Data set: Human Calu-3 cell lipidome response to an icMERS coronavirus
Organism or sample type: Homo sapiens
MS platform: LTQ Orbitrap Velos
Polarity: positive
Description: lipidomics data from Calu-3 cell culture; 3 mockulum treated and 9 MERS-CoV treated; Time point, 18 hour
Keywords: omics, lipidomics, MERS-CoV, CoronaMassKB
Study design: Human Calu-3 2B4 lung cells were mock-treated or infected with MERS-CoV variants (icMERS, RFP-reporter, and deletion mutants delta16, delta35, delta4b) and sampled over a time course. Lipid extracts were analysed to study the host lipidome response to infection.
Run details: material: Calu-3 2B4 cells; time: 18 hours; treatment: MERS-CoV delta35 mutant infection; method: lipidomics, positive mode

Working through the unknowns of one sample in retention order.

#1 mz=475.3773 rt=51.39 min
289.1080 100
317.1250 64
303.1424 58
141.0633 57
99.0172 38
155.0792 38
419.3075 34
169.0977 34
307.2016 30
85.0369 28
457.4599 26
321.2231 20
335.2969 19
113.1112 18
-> Composition C30H51O4+; not identified further. This scan alone may not settle the call. Some main peaks are unassigned, so the spectrum may be mixed.

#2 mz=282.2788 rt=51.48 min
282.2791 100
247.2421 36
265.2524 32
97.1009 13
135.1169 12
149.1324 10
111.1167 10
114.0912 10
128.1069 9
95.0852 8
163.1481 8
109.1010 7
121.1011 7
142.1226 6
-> Tentatively the lipid FA 18:1 amide (C18H35NO, [M+H]+). (p = 0.61).
Peak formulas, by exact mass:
  95.0852 = C7H11+ (loss of C11H25NO)
  97.1009 = C7H13+ (loss of C11H23NO)
  109.1010 = C8H13+ (loss of C10H23NO)
  111.1167 = C8H15+ (loss of C10H21NO)
  114.0912 = C6H12NO+ (loss of C12H24)
  121.1011 = C9H13+ (loss of C9H23NO)
  128.1069 = C7H14NO+ (loss of C11H22)
  135.1169 = C10H15+ (loss of C8H21NO)
  142.1226 = C8H16NO+ (loss of C10H20)
  149.1324 = C11H17+ (loss of C7H19NO)
  247.2421 = C18H31+ (loss of H2O + NH3)
  265.2524 = C18H33O+ (loss of NH3)
  282.2791 = C18H36NO+ precursor

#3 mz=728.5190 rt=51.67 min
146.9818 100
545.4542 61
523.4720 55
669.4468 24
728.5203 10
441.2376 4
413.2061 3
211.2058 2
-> Likely formula C38H76NO8P ([M+Na]+, ion C38H76NNaO8P+). Likely class: Glycerophospholipids. (p = 0.90).
Peak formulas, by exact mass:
  146.9818 = C2H5NaO4P+
  523.4720 = C33H63O4+
  669.4468 = C35H67NaO8P+ (loss of C3H9N)
  728.5203 = C38H76NNaO8P+ precursor

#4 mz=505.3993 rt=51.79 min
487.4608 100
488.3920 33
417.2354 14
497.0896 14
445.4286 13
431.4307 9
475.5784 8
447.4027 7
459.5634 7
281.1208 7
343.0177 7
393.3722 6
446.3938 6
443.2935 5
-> Ion formula probably C30H53N2O4+. This scan alone may not settle the call.

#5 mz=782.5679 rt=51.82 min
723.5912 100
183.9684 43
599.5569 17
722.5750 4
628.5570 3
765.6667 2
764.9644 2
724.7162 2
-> Ion formula probably C44H81NO8P+. Some main peaks are unassigned, so the spectrum may be mixed.

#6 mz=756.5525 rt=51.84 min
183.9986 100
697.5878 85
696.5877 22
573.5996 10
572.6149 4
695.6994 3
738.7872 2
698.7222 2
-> Ion formula probably C42H79NO8P+. This scan alone may not settle the call.

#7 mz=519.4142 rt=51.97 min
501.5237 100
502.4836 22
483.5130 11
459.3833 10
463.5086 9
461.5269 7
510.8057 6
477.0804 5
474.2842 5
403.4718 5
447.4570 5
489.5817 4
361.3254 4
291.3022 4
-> Ion formula probably C31H55N2O4+. This scan alone may not settle the call.

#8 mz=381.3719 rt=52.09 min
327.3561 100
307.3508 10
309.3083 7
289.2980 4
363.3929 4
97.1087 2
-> Composition C25H49O2+; not identified further. This scan alone may not settle the call. Some main peaks are unassigned, so the spectrum may be mixed.

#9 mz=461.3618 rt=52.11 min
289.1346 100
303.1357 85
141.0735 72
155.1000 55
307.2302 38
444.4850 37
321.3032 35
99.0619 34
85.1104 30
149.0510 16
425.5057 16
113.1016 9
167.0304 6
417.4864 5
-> Ion formula probably C29H49O4+. This scan alone may not settle the call. Some main peaks are unassigned, so the spectrum may be mixed.

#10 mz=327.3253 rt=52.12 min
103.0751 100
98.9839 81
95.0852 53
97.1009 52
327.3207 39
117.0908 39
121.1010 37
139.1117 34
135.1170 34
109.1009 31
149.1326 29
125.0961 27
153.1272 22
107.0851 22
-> Likely formula C21H42O2 ([M+H]+, ion C21H43O2+). Likely class: Fatty Acyls. (p = 0.99).
Ranked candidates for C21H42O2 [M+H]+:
  Methyl arachidate, CCCCCCCCCCCCCCCCCCCC(=O)OC: 0.30
  not listed: 0.70
Peak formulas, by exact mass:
  95.0852 = C7H11+
  97.1009 = C7H13+
  103.0751 = C5H11O2+
  107.0851 = C8H11+
  109.1009 = C8H13+
  117.0908 = C6H13O2+
  121.1010 = C9H13+
  125.0961 = C8H13O+
  135.1170 = C10H15+ (loss of C11H28O2)
  139.1117 = C9H15O+ (loss of C12H28O)
  149.1326 = C11H17+ (loss of C10H26O2)
  153.1272 = C10H17O+ (loss of C11H26O)

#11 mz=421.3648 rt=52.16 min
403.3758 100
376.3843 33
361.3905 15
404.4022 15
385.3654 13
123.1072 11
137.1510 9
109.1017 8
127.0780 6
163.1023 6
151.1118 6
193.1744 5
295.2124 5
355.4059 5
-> By mass alone: 151.1118 C10H15O+, 109.1017 C8H13+.

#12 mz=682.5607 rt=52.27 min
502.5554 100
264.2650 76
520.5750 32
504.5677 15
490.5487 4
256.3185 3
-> Composition C40H76NO7+; not identified further. This scan alone may not settle the call.

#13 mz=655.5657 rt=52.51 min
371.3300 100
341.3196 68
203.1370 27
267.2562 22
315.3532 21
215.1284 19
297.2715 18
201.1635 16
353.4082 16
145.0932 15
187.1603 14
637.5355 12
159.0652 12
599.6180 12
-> Ion formula probably C43H75O4+. (p = 0.80).
Peak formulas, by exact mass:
  159.0652 = C7H11O4+
  201.1635 = C15H21+
  215.1284 = C11H19O4+
  341.3196 = C25H41+
  371.3300 = C26H43O+

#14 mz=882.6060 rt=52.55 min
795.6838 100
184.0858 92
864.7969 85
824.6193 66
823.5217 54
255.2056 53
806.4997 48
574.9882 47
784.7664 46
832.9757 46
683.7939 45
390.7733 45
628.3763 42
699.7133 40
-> Ion formula probably C45H89NO13P+. Another ion of the same compound would help confirm this.

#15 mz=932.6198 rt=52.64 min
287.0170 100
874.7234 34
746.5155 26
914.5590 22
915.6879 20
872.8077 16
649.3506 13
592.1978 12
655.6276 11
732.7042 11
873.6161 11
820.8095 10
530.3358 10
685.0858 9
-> Ion formula probably C49H91NO13P+. This scan alone may not settle the call.

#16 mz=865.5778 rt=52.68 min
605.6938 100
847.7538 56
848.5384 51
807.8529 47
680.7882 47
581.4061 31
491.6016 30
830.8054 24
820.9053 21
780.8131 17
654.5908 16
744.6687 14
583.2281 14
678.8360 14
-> Ion formula probably C45H86O13P+. Another ion of the same compound would help confirm this. Some main peaks are unassigned, so the spectrum may be mixed.

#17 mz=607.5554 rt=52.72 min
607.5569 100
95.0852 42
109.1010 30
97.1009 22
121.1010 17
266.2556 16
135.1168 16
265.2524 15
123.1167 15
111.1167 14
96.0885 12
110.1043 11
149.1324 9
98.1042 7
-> By mass alone: 149.1324 C11H17+, 135.1168 C10H15+, 123.1167 C9H15+, 121.1010 C9H13+, 111.1167 C8H15+, 109.1010 C8H13+, 97.1009 C7H13+, 95.0852 C7H11+. Tentative formulas, best first: C41H71N2O+ (score 0.34, explains 63%).

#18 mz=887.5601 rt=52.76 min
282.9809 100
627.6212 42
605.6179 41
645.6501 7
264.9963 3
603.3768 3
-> Ion formula probably C45H85NaO13P+. This scan alone may not settle the call.

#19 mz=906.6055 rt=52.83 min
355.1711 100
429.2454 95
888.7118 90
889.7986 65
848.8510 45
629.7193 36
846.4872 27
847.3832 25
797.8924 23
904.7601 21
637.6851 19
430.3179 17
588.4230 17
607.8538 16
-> Ion formula probably C47H89NO13P+. Some main peaks are unassigned, so the spectrum may be mixed.

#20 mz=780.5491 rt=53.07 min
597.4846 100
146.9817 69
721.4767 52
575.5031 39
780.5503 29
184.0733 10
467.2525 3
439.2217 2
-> Likely formula C42H80NO8P ([M+Na]+, ion C42H80NNaO8P+). Likely class: Glycerophospholipids. (p = 0.83).
Peak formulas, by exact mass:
  146.9817 = C2H5NaO4P+
  575.5031 = C37H67O4+
  721.4767 = C39H71NaO8P+ (loss of C3H9N)
  780.5503 = C42H80NNaO8P+ precursor

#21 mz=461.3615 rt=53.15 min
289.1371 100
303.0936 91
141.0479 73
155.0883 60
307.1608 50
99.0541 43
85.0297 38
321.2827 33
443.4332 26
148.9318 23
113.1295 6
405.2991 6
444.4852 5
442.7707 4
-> Composition C29H49O4+; not identified further. This scan alone may not settle the call. Some main peaks are unassigned, so the spectrum may be mixed.

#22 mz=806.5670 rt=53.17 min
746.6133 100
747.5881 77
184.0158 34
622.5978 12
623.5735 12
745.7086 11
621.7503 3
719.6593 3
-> Ion formula probably C46H81NO8P+. This scan alone may not settle the call. Some main peaks are unassigned, so the spectrum may be mixed.

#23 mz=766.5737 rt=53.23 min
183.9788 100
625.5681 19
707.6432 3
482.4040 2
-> Ion formula probably C44H81NO7P+. Likely class: Glycerophospholipids. (p = 0.86).
Peak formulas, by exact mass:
  625.5681 = C39H78O3P+ (loss of C5H3NO4)

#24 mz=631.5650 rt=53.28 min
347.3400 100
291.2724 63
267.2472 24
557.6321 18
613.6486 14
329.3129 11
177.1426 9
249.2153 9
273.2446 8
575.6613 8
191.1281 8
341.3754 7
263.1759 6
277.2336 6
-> Ion formula probably C41H75O4+.

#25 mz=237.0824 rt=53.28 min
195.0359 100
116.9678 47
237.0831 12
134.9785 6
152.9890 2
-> Likely calcium adduct ion: CaC8H21O3S+. (p = 0.93)

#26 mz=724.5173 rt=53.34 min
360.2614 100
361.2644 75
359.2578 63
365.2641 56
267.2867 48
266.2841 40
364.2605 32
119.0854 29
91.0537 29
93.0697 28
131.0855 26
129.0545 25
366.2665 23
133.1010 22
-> Ion formula probably C41H73NO7P+. Likely class: Glycerophospholipids. The selected precursor is its M+2 isotope peak. (p = 0.85)

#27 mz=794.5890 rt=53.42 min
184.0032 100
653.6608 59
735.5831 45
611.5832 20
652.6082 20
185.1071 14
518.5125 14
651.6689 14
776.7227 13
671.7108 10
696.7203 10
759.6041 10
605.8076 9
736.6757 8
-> Ion formula probably C42H85NO10P+.

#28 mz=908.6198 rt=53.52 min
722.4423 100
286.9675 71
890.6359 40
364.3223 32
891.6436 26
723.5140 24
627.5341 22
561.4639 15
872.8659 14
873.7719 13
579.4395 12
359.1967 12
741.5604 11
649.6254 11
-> Ion formula probably C47H91NO13P+. This scan alone may not settle the call.

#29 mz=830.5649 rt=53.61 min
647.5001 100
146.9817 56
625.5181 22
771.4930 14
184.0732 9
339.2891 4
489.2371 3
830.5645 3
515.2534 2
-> Likely formula C46H82NO8P ([M+Na]+, ion C46H82NNaO8P+). Likely class: Glycerophospholipids. (p = 0.78).
Peak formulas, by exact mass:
  146.9817 = C2H5NaO4P+
  339.2891 = C21H39O3+
  771.4930 = C43H73NaO8P+ (loss of C3H9N)
  830.5645 = C46H82NNaO8P+ precursor
